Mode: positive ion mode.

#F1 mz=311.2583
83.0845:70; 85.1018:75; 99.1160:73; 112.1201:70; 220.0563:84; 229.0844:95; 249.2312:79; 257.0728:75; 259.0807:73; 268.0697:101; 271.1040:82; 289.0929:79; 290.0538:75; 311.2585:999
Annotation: Best ion formula, uncertain: C19H35O3+. Eluted at 426 s.

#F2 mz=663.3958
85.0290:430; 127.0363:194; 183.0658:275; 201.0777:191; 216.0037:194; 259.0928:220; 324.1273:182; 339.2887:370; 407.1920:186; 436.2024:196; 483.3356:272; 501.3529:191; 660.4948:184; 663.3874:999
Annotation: Precursor loses C12H20O10 to 339.2887. Small ions: 85.0290 C4H5O2+. No formula scored well. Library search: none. Eluted at 427 s.

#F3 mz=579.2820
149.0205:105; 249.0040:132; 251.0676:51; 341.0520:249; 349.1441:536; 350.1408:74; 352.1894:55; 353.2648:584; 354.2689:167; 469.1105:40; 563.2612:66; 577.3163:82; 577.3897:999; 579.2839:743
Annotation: Best ion formula, uncertain: C25H48NaO11S+. A better scan would help confirm this. Eluted at 427 s.

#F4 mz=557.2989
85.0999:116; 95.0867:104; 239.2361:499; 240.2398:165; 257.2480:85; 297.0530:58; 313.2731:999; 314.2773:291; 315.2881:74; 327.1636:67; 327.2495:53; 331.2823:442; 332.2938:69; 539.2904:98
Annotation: Tentatively the lipid SQMG 16:0 (C25H48O11S, [M+H]+). A better scan would help confirm this. Confidence 0.61. Eluted at 428 s.
Fragment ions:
  539.2904 = C25H47O10S+ (H2O lost)
  327.1636 = C13H27O9+
  315.2881 = C19H39O3+
  313.2731 = C19H37O3+
  257.2480 = C16H33O2+
  239.2361 = C16H31O+

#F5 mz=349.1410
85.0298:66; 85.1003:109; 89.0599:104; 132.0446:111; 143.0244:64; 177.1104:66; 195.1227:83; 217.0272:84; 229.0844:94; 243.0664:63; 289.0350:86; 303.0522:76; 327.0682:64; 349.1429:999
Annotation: Best ion formula, uncertain: C20H22NaO4+. A better scan would help confirm this. Eluted at 429 s.

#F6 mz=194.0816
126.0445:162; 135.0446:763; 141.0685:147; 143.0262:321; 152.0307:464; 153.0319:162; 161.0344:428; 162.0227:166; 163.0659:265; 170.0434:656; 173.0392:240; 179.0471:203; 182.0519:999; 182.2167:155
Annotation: Best ion formula, uncertain: C10H12NO3+. A better scan would help confirm this. Some main peaks are unassigned, so the spectrum may be mixed. Eluted at 432 s.

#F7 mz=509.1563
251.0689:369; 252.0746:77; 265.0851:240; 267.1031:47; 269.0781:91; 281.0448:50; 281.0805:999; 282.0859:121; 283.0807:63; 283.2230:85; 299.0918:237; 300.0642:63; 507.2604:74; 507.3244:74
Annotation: Reads as metal adduct ion. Confidence 0.57. Eluted at 434 s.

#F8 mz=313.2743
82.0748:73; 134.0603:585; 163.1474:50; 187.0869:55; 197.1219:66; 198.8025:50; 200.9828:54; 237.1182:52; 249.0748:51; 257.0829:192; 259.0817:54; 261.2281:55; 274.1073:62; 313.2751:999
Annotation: Best ion formula, uncertain: C19H37O3+. A better scan would help confirm this. Eluted at 439 s.

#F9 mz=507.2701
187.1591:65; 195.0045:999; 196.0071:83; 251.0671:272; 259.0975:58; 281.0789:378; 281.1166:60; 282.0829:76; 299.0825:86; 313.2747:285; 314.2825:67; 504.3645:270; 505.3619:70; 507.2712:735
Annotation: Tentatively the lipid LPG 16:0 (C22H45O9P, [M+Na]+). Confidence 0.69. Eluted at 440 s.
Fragment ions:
  507.2712 = C22H45NaO9P+ (precursor)
  313.2747 = C19H37O3+
  281.0789 = C10H18O7P+

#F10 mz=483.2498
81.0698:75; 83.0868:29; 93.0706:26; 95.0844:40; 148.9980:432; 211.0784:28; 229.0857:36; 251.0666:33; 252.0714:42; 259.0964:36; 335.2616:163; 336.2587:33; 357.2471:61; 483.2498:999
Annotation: Small ions: 93.0706 C7H9+, 81.0698 C6H9+. No formula scored well. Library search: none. Eluted at 446 s.

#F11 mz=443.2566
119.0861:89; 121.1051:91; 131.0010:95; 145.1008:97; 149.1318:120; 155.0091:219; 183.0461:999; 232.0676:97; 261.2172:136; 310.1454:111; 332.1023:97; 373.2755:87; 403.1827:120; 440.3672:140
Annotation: Small ions: 149.1318 C11H17+, 145.1008 C11H13+, 119.0861 C9H11+. No formula scored well. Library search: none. Eluted at 447 s.

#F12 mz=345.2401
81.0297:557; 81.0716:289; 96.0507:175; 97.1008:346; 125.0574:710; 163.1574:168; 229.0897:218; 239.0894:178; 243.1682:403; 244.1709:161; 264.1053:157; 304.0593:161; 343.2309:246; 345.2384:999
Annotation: Best ion formula, uncertain: C20H34NaO3+. Some main peaks are unassigned, so the spectrum may be mixed. Eluted at 449 s.

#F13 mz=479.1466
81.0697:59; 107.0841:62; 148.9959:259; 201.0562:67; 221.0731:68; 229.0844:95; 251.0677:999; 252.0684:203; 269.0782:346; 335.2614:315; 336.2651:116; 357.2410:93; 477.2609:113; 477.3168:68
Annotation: Composition C28H24NaO6+; not identified further. A better scan would help confirm this. Confidence 0.97. Eluted at 449 s.
Fragment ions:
  269.0782 = C14H14NaO4+
  251.0677 = C14H12NaO3+
  229.0844 = C12H14NaO3+
  81.0697 = C6H9+

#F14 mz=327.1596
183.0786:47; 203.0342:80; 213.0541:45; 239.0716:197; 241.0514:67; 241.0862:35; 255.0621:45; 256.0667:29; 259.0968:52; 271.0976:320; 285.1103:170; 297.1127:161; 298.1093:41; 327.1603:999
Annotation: Likely formula C20H22O4 ([M+H]+, ion C20H23O4+). A better scan would help confirm this. Confidence 0.71. Eluted at 453 s.
Fragment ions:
  297.1127 = C18H17O4+ (C2H6 lost)
  271.0976 = C16H15O4+ (C4H8 lost)
  259.0968 = C15H15O4+ (C5H8 lost)
  241.0862 = C15H13O3+ (C5H10O lost)
  213.0541 = C13H9O3+
  203.0342 = C11H7O4+
Possible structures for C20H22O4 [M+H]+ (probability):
  Dentatin, C=CC(C)(C)c1c2c(c(OC)c3ccc(=O)oc13)C=CC(C)(C)O2 (28%)
  C=CC(C)(C)c1c(OC)c2c(c3ccc(=O)oc13)OC(C)(C)C=C2 (9%)
  Pulverochromenol, CC(C)=CCc1c2c(cc3c(=O)cc(CO)oc13)C=CC(C)(C)O2 (9%)
  none of these (54%)

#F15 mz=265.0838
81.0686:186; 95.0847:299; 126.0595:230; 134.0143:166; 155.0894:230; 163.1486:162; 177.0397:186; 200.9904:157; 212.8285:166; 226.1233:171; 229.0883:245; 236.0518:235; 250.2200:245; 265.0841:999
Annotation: Tentatively Mexenone, COc1ccc(C(=O)c2ccc(C)cc2)c(O)c1 (C15H14O3, [M+Na]+). Some main peaks are unassigned, so the spectrum may be mixed. Eluted at 453 s.

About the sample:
Species: Citrus sinensis
Acquired on: maXis 4G
Preparation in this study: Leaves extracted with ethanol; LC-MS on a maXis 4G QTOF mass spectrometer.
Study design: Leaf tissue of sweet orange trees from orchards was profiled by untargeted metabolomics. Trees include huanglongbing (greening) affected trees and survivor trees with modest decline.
Method: maXis 4G LC-MS
Extract: ethanol
Material: leaf
Dataset: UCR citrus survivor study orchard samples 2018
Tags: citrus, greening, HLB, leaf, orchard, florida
